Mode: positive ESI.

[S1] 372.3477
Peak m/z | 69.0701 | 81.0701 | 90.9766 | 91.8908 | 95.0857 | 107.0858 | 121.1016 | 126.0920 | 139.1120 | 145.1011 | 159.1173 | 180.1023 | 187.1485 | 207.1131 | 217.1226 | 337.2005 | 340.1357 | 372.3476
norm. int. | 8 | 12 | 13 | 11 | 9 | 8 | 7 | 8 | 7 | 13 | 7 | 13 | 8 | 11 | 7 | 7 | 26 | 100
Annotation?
Low-mass fragments fit 159.1173 C12H15+, 145.1011 C11H13+, 139.1120 C9H15O+, 126.0920 C7H12NO+, 121.1016 C9H13+, 107.0858 C8H11+, 95.0857 C7H11+, 81.0701 C6H9+, 69.0701 C5H9+. Eluted at 221 s.

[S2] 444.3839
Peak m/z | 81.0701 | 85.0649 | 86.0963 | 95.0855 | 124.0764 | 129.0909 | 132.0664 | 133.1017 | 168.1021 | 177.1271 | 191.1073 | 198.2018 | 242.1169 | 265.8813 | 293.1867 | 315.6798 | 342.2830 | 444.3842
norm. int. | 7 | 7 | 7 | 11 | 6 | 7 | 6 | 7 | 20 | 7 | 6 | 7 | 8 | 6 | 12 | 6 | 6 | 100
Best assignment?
Low-mass fragments fit 133.1017 C10H13+, 129.0909 C7H13O2+, 124.0764 C7H10NO+, 95.0855 C7H11+, 86.0963 C5H12N+, 85.0649 C5H9O+, 81.0701 C6H9+. Possible markers: 86.0963 (leucine or isoleucine immonium). Eluted at 229 s.

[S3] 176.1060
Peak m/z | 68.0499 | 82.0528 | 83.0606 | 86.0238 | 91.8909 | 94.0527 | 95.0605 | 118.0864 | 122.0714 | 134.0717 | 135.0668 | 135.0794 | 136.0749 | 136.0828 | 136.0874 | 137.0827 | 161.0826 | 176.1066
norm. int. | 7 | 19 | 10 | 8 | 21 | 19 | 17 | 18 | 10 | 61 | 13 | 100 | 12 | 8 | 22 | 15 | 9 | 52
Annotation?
Low-mass fragments fit 161.0826 C8H9N4+, 137.0827 C6H9N4+, 136.0874 C7H10N3+, 135.0668 C6H7N4+, 134.0717 C7H8N3+, 122.0714 C6H8N3+, 68.0499 C4H6N+. Eluted at 496 s.

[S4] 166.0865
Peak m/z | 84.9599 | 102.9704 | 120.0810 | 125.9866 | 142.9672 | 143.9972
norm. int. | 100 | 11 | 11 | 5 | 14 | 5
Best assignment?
Composition C9H12NO2+; not identified further. Some main peaks are unassigned, so the spectrum may be mixed. Eluted at 540 s.

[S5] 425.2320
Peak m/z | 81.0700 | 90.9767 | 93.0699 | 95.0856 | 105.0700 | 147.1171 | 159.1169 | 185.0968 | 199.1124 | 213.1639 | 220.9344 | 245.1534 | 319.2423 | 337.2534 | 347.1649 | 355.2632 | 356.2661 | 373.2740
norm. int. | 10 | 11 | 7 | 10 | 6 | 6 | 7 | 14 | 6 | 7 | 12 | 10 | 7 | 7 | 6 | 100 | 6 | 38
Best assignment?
Low-mass fragments fit 159.1169 C12H15+, 147.1171 C11H15+, 105.0700 C8H9+, 95.0856 C7H11+, 93.0699 C7H9+, 81.0700 C6H9+. Eluted at 259 s.

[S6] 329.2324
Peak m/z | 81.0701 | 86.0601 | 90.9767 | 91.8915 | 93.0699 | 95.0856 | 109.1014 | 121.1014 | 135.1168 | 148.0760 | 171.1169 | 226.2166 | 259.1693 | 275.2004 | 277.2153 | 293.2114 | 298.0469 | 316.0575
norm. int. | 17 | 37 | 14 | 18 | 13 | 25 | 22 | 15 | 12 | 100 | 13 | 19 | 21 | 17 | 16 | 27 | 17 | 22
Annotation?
Best ion formula, uncertain: C18H33O5+. Some main peaks are unassigned, so the spectrum may be mixed. Eluted at 227 s.

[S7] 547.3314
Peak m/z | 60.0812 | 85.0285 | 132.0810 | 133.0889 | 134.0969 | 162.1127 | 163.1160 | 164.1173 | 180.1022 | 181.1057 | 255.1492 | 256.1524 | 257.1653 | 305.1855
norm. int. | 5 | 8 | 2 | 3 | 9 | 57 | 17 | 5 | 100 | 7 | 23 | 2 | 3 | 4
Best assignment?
Low-mass fragments fit 162.1127 C7H16NO3+, 134.0969 C9H12N+, 85.0285 C4H5O2+. Eluted at 265 s.

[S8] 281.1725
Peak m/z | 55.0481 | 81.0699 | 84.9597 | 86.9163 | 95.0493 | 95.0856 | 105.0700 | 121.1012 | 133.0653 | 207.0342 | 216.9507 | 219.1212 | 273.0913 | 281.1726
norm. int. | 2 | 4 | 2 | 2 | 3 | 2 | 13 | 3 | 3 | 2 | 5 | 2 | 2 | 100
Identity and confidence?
Low-mass fragments fit 95.0856 C7H11+, 81.0699 C6H9+. Eluted at 231 s.

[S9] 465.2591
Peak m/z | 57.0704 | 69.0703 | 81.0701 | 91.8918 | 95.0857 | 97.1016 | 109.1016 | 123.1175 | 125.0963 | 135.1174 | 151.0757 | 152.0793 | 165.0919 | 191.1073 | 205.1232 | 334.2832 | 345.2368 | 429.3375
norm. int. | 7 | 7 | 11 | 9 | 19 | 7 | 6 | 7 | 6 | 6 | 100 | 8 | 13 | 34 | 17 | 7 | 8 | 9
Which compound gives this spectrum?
Low-mass fragments fit 151.0757 C9H11O2+, 135.1174 C10H15+, 125.0963 C8H13O+, 123.1175 C9H15+, 109.1016 C8H13+, 97.1016 C7H13+, 95.0857 C7H11+, 81.0701 C6H9+, 69.0703 C5H9+, 57.0704 C4H9+. Eluted at 355 s.

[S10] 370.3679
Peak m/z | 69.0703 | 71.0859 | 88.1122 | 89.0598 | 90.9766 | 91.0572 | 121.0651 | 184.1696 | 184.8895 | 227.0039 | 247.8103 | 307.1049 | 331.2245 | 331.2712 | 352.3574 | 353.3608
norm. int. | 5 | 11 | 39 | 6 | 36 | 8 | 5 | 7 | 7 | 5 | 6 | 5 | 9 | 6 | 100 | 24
annotation | C5H9+ | C5H11+ | C5H14N+ | - | - | - | - | C11H22NO+ | - | - | - | - | - | - | C23H46NO+ loss of H2O | -
Annotation?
Best ion formula, uncertain: C23H48NO2+. Eluted at 380 s.

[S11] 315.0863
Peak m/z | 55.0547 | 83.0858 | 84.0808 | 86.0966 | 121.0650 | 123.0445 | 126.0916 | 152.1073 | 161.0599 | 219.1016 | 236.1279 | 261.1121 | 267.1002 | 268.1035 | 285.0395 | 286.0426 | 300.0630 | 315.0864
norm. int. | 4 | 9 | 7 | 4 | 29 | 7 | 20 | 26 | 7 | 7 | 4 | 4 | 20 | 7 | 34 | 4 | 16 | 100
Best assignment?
Low-mass fragments fit 152.1073 C9H14NO+, 126.0916 C7H12NO+, 123.0445 C7H7O2+, 121.0650 C8H9O+, 86.0966 C5H12N+, 84.0808 C5H10N+, 83.0858 C6H11+, 55.0547 C4H7+. Possible markers: 84.0808 (lysine or pipecolate immonium). Eluted at 192 s.

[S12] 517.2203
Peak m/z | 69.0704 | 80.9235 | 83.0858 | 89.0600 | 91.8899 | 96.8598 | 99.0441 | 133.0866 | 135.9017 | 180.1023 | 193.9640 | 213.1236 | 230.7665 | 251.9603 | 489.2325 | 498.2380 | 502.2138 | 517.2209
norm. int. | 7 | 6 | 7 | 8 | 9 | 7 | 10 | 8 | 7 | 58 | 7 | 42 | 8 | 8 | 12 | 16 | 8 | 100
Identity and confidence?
Low-mass fragments fit 133.0866 C6H13O3+, 99.0441 C5H7O2+, 89.0600 C4H9O2+, 83.0858 C6H11+, 69.0704 C5H9+. Eluted at 213 s.

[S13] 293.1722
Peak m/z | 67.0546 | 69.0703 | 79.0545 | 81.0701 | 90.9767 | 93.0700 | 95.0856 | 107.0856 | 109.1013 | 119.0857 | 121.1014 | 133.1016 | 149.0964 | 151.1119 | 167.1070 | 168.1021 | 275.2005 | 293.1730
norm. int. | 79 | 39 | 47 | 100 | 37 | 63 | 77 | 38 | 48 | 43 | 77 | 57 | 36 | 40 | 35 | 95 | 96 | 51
annotation | C5H7+ | C5H9+ | C6H7+ | C6H9+ | - | C7H9+ | C7H11+ | C8H11+ | C8H13+ | C9H11+ | C9H13+ | C10H13+ | C10H13O+ | C10H15O+ | C10H15O2+ | - | - | C15H26NaO4+ (precursor)
Annotation?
C15H26NaO4+; most likely C15H26O4 as [M+Na]+. No structure assigned. Eluted at 226 s.

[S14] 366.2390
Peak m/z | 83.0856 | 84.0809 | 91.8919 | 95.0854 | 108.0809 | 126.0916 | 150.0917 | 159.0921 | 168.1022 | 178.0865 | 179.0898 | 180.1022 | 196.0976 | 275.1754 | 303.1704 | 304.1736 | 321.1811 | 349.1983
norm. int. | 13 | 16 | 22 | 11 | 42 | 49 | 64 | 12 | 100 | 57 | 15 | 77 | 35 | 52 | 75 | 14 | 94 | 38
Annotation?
Neutral losses: C2H7N to 321.1811, C3H9NO2 to 275.1754. Candidate ion formulas, none certain: C19H32N3O4+ (85% of fragment height). If right, neutral C19H31N3O4, [M+H]+. Under C19H32N3O4+: fragment formulas: 321.1811 C17H25N2O4+, 303.1704 C17H23N2O3+, 275.1754 C16H23N2O2+, 196.0976 C10H14NO3+, 180.1022 C10H14NO2+, 178.0865 C10H12NO2+, 168.1022 C9H14NO2+, 159.0921 C10H11N2+, 150.0917 C9H12NO+, 126.0916 C7H12NO+, 108.0809 C7H10N+, 95.0854 C7H11+, 84.0809 C5H10N+, 83.0856 C6H11+. Eluted at 200 s.

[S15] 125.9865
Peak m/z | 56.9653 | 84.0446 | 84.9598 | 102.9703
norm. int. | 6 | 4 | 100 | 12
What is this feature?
Probably not a sample metabolite as such: calcium adduct ion, CaC3H4NO2+. Eluted at 315 s.

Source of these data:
Source: Homo sapiens
Acquired on: Q Exactive
Preparation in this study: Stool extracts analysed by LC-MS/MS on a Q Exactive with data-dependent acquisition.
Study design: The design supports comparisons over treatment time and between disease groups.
Time: week 2
Clinical group: inflammatory bowel disease
Material: feces
Title: Untargeted Metabolomics Samples UCSD
Repository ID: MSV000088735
